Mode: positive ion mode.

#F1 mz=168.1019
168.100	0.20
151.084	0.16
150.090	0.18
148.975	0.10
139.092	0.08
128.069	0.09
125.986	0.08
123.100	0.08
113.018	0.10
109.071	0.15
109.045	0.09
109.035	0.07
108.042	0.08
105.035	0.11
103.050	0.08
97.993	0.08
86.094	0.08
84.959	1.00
C9H14NO2+; most likely C9H13NO2 as [M+H]+. No structure assigned. Much of the strong signal is not assigned to this ion. Observed at 1.9 min.

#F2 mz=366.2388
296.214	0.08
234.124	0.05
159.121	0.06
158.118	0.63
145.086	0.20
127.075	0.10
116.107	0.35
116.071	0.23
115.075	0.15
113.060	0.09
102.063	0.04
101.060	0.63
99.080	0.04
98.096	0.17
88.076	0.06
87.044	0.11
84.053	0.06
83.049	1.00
By mass alone: 158.118 C8H16NO2+, 116.071 C5H10NO2+, 98.096 C6H12N+, 88.076 C4H10NO+, 87.044 C4H7O2+. Formula candidates: C19H32N3O4+ (score 0.41, explains 89%). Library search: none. Observed at 2.8 min.

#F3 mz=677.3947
674.859	0.09
674.354	0.21
463.258	0.07 (C23H35N4O6+)
419.232	0.07 (C21H31N4O5+)
375.202	0.08
287.154	0.11 (C20H19N2+)
221.138	0.07
199.097	0.09
177.113	0.26
158.119	0.11
149.058	0.08
137.059	0.07
134.089	0.10
133.086	0.90
113.059	0.08
111.044	0.08 (C6H7O2+)
89.060	1.00
87.043	0.15 (C4H7O2+)
Best ion formula, uncertain: C32H53N8O8+. This spectrum alone may not be enough to confirm it. Confidence 0.59. Observed at 3.0 min.

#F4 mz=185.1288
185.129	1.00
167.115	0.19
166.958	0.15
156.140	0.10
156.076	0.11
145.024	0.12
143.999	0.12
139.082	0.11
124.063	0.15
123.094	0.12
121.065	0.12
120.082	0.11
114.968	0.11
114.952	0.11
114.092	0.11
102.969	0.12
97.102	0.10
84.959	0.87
C9H17N2O2+; most likely C9H16N2O2 as [M+H]+. No structure assigned. Observed at 0.8 min.

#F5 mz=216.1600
216.161	1.00 (precursor)
198.151	0.15
188.161	0.05
183.140	0.05
179.112	0.04
168.085	0.03
159.084	0.04
157.143	0.03
156.138	0.28 (C9H18NO+)
151.038	0.03
134.055	0.03
129.086	0.04
128.069	0.03 (C6H10NO2+)
123.117	0.03 (C9H15+)
123.082	0.05 (C8H11O+)
116.071	0.26 (C5H10NO2+)
100.112	0.13 (C6H14N+)
83.085	0.04 (C6H11+)
C11H22NO3+; most likely C11H21NO3 as [M+H]+. No structure assigned. Confidence 0.83. Observed at 3.0 min.

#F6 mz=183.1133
183.113	1.00 (precursor)
166.106	0.04
165.139	0.18
165.104	0.36
153.102	0.11 (C8H13N2O+)
152.094	0.14 (C8H12N2O+•)
151.086	0.07 (C8H11N2O+)
149.109	0.04
147.092	0.09 (C9H11N2+)
136.099	0.20 (C8H12N2+•)
135.091	0.22 (C8H11N2+)
126.092	0.04 (C7H12NO+)
123.092	0.09 (C7H11N2+)
122.083	0.09 (C7H10N2+•)
121.077	0.04 (C7H9N2+)
109.076	0.03 (C6H9N2+)
108.084	0.03
80.048	0.04
Composition C9H15N2O2+; not identified further. Possibly formed in the source. Confidence 0.98. Observed at 2.5 min.

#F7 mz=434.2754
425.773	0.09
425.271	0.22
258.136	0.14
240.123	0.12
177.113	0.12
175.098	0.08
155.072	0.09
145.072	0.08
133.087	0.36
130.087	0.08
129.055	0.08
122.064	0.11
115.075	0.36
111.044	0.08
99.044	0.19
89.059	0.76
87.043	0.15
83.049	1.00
By mass alone: 89.059 C4H9O2+, 87.043 C4H7O2+. Commonly read as 89.059 (polyethylene glycol unit), though other structures fit. No confident formula. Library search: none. Observed at 2.9 min.

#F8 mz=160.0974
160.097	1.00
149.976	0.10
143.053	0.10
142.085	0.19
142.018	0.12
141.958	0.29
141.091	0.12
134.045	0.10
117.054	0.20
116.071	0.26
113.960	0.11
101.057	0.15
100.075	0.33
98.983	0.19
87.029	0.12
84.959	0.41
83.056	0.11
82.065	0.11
Composition C7H14NO3+; not identified further. Observed at 0.7 min.

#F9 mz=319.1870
319.185	1.00 (precursor)
317.174	0.13
302.180	0.06
301.175	0.62 (C14H25N2O5+)
284.168	0.09
283.165	0.50 (C14H23N2O4+)
214.114	0.09
199.144	0.06 (C10H19N2O2+)
190.109	0.17 (C11H14N2O+•)
188.091	0.07 (C8H14NO4+)
172.096	0.09 (C8H14NO3+)
171.147	0.08
154.087	0.06 (C8H12NO2+)
151.064	0.14 (C8H9NO2+•)
140.108	0.46 (C8H14NO+)
123.094	0.07
112.076	0.12 (C6H10NO+)
86.096	0.07 (C5H12N+)
Best ion formula, uncertain: C14H27N2O6+. Confidence 0.52. Observed at 1.6 min.

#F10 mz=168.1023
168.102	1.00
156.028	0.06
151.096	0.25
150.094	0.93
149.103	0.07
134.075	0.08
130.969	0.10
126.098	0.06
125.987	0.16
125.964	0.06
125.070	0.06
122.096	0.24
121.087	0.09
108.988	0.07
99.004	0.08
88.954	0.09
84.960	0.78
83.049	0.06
C9H14NO2+; most likely C9H13NO2 as [M+H]+. No structure assigned. Observed at 1.4 min.

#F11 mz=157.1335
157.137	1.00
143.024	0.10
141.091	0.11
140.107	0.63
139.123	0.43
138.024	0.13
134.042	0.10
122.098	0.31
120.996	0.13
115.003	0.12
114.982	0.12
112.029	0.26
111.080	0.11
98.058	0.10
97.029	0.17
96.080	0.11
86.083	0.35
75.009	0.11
Precursor loses NH3 to 140.107, H2O to 139.123. Formula candidates: C8H17N2O+ (score 0.93, explains 33%). The first would be C8H16N2O as [M+H]+. If C8H17N2O+: assigned ions: 140.107 C8H14NO+, 139.123 C8H15N2+, 111.080 C7H11O+, 96.080 C6H10N+. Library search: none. Observed at 1.3 min.

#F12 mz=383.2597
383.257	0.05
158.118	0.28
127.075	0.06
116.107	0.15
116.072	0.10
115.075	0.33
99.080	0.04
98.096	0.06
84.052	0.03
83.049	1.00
By mass alone: 158.118 C8H16NO2+, 116.072 C5H10NO2+, 98.096 C6H12N+. No confident formula. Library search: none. Observed at 2.7 min.

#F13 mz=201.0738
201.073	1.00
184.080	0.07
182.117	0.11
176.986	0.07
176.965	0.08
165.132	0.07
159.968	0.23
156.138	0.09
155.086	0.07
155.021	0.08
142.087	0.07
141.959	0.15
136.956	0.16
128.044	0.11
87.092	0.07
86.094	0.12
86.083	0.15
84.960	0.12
Best ion formula, uncertain: C7H14NaO5+. Another ion of the same compound would help confirm this. Observed at 0.7 min.

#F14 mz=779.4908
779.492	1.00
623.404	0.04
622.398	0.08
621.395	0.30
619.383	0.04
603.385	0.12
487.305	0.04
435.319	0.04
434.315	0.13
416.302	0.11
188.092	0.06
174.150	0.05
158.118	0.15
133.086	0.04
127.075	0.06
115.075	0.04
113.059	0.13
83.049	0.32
No confident formula. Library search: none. Observed at 3.1 min.

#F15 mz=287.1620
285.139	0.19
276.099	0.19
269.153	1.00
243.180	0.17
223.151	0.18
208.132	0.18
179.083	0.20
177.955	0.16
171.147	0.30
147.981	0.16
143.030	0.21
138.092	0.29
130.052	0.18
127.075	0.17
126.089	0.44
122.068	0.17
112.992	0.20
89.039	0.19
By mass alone: 89.039 C7H5+. No confident formula. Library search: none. Observed at 1.8 min.

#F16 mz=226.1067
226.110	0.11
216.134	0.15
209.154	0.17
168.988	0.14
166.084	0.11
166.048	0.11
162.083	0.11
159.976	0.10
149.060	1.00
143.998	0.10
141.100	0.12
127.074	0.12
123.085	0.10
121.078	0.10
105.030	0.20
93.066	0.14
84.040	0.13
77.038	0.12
By mass alone: 77.038 C6H5+. No confident formula. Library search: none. Observed at 1.9 min.

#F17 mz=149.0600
149.059	1.00 (precursor)
130.969	0.02
130.085	0.01
127.993	0.01
122.093	0.01
121.967	0.01
109.067	0.01
105.033	0.29 (C7H5O+)
105.002	0.02
97.026	0.02
93.069	0.02 (C7H9+)
90.901	0.02
90.887	0.01
90.065	0.01
88.953	0.02
84.959	0.09
81.032	0.01
77.040	0.02
C9H9O2+; most likely C9H8O2 as [M+H]+. No structure assigned. Confidence 0.90. Observed at 1.7 min.
Ranked candidates for C9H8O2 [M+H]+: Vinyl benzoate, C=COC(=O)c1ccccc1 13%; 2,4-benzodioxepine, C1=c2ccccc2=COCO1 9%; something else 78%

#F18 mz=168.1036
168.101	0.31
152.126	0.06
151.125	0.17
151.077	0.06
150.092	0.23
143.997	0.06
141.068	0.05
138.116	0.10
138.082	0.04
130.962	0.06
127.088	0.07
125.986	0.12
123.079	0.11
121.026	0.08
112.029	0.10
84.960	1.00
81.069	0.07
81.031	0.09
Best ion formula, uncertain: C9H14NO2+. A better scan would help confirm this. Much of the strong signal is not assigned to this ion. Observed at 2.0 min.

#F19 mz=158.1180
158.118	1.00 (precursor)
141.110	0.02
140.108	0.16 (C8H14NO+)
132.081	0.03
128.106	0.02
124.105	0.01
120.069	0.01
118.086	0.12 (C5H12NO2+)
114.091	0.10 (C6H12NO+)
98.095	0.21
97.091	0.02
97.066	0.03 (C6H9O+)
95.086	0.02 (C7H11+)
93.069	0.02 (C7H9+)
89.071	0.02
88.076	0.03 (C4H10NO+)
87.068	0.13
86.060	0.09 (C4H8NO+)
C8H16NO2+; most likely C8H15NO2 as [M+H]+. No structure assigned. Confidence 0.78. Observed at 2.5 min.

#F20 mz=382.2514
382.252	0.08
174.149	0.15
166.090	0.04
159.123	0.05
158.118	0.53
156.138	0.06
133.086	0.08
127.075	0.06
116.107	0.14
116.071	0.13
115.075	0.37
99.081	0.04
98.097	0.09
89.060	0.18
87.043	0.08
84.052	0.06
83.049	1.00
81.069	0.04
By mass alone: 158.118 C8H16NO2+, 116.071 C5H10NO2+, 98.097 C6H12N+, 89.060 C4H9O2+, 87.043 C4H7O2+. Commonly read as 89.060 (polyethylene glycol unit), though other structures fit. Formula candidates: C21H37NO3P+ (score 0.11, explains 93%). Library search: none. Observed at 2.9 min.

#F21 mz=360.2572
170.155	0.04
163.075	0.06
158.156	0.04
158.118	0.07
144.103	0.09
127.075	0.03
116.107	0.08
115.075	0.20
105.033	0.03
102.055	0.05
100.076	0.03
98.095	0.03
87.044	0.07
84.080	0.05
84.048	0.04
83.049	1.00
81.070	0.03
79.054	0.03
Formula candidates: C19H38NO3S+ (score 0.79, explains 93%). The first would be C19H37NO3S as [M+H]+. If C19H38NO3S+: peaks explained: 170.155 C10H20NO+, 163.075 C10H11O2+, 158.118 C8H16NO2+, 144.103 C7H14NO2+, 116.107 C6H14NO+, 115.075 C6H11O2+, 102.055 C4H8NO2+, 87.044 C4H7O2+, 84.080 C5H10N+, 83.049 C5H7O+. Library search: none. Observed at 3.0 min.

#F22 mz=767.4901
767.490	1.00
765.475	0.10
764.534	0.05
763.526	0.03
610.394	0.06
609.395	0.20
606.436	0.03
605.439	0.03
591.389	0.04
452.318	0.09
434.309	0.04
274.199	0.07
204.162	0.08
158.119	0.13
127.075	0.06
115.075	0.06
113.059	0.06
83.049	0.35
By mass alone: 158.119 C8H16NO2+. No confident formula. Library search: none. Observed at 2.9 min.

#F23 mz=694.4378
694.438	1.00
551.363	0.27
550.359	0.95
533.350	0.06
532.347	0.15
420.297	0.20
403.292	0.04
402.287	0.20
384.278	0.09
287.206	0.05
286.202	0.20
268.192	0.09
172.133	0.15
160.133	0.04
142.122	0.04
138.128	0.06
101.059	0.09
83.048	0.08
By mass alone: 138.128 C9H16N+. Formula candidates: C34H64NO13+ (score 0.29, explains 92%). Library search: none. Observed at 2.9 min.

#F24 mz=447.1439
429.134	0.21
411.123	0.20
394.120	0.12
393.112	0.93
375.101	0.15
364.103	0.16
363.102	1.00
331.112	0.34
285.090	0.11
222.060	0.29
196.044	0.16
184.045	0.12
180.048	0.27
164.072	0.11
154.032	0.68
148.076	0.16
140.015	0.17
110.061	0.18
Precursor loses H2O to 429.134, 2 H2O to 411.123, 3 H2O to 393.112, C6H10O5 to 285.090. Formula candidates: C18H27N2O9S+ (score 0.28, explains 92%). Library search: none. Observed at 2.5 min.

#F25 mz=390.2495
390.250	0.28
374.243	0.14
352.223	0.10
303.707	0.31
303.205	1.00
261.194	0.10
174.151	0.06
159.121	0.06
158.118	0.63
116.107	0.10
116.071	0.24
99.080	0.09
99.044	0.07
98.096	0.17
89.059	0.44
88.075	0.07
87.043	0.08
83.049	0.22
By mass alone: 116.071 C5H10NO2+, 98.096 C6H12N+, 89.059 C4H9O2+, 88.075 C4H10NO+, 87.043 C4H7O2+. Commonly read as 89.059 (polyethylene glycol unit), though other structures fit. Formula candidates: C19H36NO7+ (score 0.34, explains 75%). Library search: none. Observed at 2.7 min.

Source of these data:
Source: Homo sapiens
Mass spectrometer: maXis
Sample metadata: extract: ethanol extraction; material: stool; recent antibiotic use: <1 week; clinical group: rotavirus vaccine responder
Study: CMI - UVA Fecal Metabolomics 10.11.2018
